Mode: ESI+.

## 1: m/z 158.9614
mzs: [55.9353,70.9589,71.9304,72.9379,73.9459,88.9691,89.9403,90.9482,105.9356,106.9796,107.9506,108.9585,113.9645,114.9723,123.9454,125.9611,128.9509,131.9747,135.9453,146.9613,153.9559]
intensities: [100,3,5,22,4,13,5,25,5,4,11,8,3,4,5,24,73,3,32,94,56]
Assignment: Likely inorganic or metal-containing ion. It comes off at 402 s.

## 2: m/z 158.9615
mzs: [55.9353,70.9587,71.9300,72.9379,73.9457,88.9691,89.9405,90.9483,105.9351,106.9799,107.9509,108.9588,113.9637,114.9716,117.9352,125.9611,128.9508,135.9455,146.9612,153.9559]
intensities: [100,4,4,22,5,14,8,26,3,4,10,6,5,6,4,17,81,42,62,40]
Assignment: Likely inorganic or metal-containing ion. It comes off at 408 s.

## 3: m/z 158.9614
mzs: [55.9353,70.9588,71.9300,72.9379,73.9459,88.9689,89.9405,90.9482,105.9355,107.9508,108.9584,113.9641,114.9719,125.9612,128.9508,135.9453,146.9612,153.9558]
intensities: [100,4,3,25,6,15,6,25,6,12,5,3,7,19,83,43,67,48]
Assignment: Likely inorganic or metal-containing ion. It comes off at 411 s.

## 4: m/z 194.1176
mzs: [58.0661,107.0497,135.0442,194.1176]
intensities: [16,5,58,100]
ion: ["C3H8N+","C7H7O+ (loss of C4H9NO)","C8H7O2+ (loss of C3H9N)","C11H16NO2+ precursor"]
Assignment: [M]+ of C11H16NO2; best candidate, uncertain: (4-carboxyphenyl)methyl-trimethylazanium, C[N+](C)(C)Cc1ccc(C(=O)O)cc1. It comes off at 417 s.
Chance of each structure for C11H16NO2 [M]+: 58% (4-carboxyphenyl)methyl-trimethylazanium, C[N+](C)(C)Cc1ccc(C(=O)O)cc1 | 6% (3-carboxyphenyl)methyl-trimethylazanium, C[N+](C)(C)Cc1cccc(C(=O)O)c1 | 36% something else

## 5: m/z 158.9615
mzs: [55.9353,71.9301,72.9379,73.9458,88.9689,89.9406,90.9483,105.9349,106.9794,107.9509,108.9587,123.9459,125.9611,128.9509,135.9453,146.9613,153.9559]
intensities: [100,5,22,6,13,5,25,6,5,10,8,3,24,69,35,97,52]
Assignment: Likely inorganic or metal-containing ion. It comes off at 415 s.

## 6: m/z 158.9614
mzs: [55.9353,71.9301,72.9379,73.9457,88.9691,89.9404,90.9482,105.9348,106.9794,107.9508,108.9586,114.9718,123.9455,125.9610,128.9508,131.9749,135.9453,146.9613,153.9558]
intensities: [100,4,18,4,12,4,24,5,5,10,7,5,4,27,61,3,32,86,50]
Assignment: Likely inorganic or metal-containing ion. It comes off at 413 s.

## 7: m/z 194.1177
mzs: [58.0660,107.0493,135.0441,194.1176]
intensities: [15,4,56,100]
ion: ["C3H8N+","C7H7O+ (loss of C4H9NO)","C8H7O2+ (loss of C3H9N)","C11H16NO2+ precursor"]
Assignment: [M]+ of C11H16NO2; best candidate, uncertain: (4-carboxyphenyl)methyl-trimethylazanium, C[N+](C)(C)Cc1ccc(C(=O)O)cc1. It comes off at 415 s.
Chance of each structure for C11H16NO2 [M]+: 58% (4-carboxyphenyl)methyl-trimethylazanium, C[N+](C)(C)Cc1ccc(C(=O)O)cc1 | 6% (3-carboxyphenyl)methyl-trimethylazanium, C[N+](C)(C)Cc1cccc(C(=O)O)c1 | 36% something else

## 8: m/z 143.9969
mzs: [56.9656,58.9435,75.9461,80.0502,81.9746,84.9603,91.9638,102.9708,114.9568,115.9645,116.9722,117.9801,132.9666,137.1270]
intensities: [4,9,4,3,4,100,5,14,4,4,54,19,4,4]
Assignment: Likely inorganic or metal-containing ion. It comes off at 402 s.

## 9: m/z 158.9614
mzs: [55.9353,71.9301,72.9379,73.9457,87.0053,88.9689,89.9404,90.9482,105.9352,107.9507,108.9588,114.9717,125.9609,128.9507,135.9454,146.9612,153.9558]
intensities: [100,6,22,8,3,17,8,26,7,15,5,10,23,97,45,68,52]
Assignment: Likely inorganic or metal-containing ion. It comes off at 405 s.

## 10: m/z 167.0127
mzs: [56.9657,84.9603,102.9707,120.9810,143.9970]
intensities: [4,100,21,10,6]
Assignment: Likely calcium adduct ion: CaC5H7N2O2+. It comes off at 407 s.

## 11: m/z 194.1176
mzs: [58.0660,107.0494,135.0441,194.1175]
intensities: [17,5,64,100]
ion: ["C3H8N+","C7H7O+ (loss of C4H9NO)","C8H7O2+ (loss of C3H9N)","C11H16NO2+ precursor"]
Assignment: [M]+ of C11H16NO2; best candidate, uncertain: (4-carboxyphenyl)methyl-trimethylazanium, C[N+](C)(C)Cc1ccc(C(=O)O)cc1. It comes off at 403 s.
Chance of each structure for C11H16NO2 [M]+: 58% (4-carboxyphenyl)methyl-trimethylazanium, C[N+](C)(C)Cc1ccc(C(=O)O)cc1 | 6% (3-carboxyphenyl)methyl-trimethylazanium, C[N+](C)(C)Cc1cccc(C(=O)O)c1 | 36% something else

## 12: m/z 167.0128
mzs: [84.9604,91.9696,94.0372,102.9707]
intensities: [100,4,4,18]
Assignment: Likely inorganic or metal-containing ion. It comes off at 404 s.

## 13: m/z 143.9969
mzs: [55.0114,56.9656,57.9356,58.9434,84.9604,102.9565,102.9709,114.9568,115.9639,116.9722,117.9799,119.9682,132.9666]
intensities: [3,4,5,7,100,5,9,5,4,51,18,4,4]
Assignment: Likely inorganic or metal-containing ion. It comes off at 410 s.

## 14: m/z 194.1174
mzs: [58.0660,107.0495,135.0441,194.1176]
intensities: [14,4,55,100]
ion: ["C3H8N+","C7H7O+ (loss of C4H9NO)","C8H7O2+ (loss of C3H9N)","C11H16NO2+ precursor"]
Assignment: [M]+ of C11H16NO2; best candidate, uncertain: (4-carboxyphenyl)methyl-trimethylazanium, C[N+](C)(C)Cc1ccc(C(=O)O)cc1. It comes off at 405 s.
Chance of each structure for C11H16NO2 [M]+: 58% (4-carboxyphenyl)methyl-trimethylazanium, C[N+](C)(C)Cc1ccc(C(=O)O)cc1 | 6% (3-carboxyphenyl)methyl-trimethylazanium, C[N+](C)(C)Cc1cccc(C(=O)O)c1 | 36% something else

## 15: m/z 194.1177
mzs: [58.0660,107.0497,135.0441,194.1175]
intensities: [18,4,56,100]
ion: ["C3H8N+","C7H7O+ (loss of C4H9NO)","C8H7O2+ (loss of C3H9N)","C11H16NO2+ precursor"]
Assignment: [M]+ of C11H16NO2; best candidate, uncertain: (4-carboxyphenyl)methyl-trimethylazanium, C[N+](C)(C)Cc1ccc(C(=O)O)cc1. It comes off at 408 s.
Chance of each structure for C11H16NO2 [M]+: 58% (4-carboxyphenyl)methyl-trimethylazanium, C[N+](C)(C)Cc1ccc(C(=O)O)cc1 | 6% (3-carboxyphenyl)methyl-trimethylazanium, C[N+](C)(C)Cc1cccc(C(=O)O)c1 | 36% something else

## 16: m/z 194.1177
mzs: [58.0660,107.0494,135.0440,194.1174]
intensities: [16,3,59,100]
ion: ["C3H8N+","C7H7O+ (loss of C4H9NO)","C8H7O2+ (loss of C3H9N)","C11H16NO2+ precursor"]
Assignment: [M]+ of C11H16NO2; best candidate, uncertain: (4-carboxyphenyl)methyl-trimethylazanium, C[N+](C)(C)Cc1ccc(C(=O)O)cc1. It comes off at 410 s.
Chance of each structure for C11H16NO2 [M]+: 58% (4-carboxyphenyl)methyl-trimethylazanium, C[N+](C)(C)Cc1ccc(C(=O)O)cc1 | 6% (3-carboxyphenyl)methyl-trimethylazanium, C[N+](C)(C)Cc1cccc(C(=O)O)c1 | 36% something else

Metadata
Source: Pueraria montana var. lobata
Instrument: orbitrap Q-Exactive focus
Material: donor compartment buffer with extract after jejunum exposure
Time: 100 min
Treatment: exposed to porcine jejunum
Dataset: 2107 absorption Pueraria montana lobata
Keywords: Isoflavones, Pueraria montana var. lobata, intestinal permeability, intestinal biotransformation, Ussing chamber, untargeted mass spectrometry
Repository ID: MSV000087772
